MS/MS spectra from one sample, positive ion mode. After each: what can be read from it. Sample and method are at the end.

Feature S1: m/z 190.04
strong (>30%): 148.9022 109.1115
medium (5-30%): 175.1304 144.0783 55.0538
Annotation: Reads as inorganic or metal-containing ion. A better scan would help confirm this. Confidence 0.78. tR 7.4 min.

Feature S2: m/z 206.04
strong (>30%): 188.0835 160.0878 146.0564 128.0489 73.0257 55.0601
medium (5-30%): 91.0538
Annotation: Reads as inorganic or metal-containing ion. A better scan would help confirm this. Confidence 0.78. tR 7.4 min.

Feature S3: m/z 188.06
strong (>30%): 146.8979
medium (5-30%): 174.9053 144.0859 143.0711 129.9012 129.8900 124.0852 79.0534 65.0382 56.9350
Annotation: Reads as inorganic or metal-containing ion. Confidence 0.80. tR 7.4 min.

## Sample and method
Organism or sample type: Mus musculus
MS platform: ABI Sciex 5600 TripleTOF
Material: serum
Genotype: Ahr knockout (Ahr-/-)
Treatment: none (chow diet)
Sample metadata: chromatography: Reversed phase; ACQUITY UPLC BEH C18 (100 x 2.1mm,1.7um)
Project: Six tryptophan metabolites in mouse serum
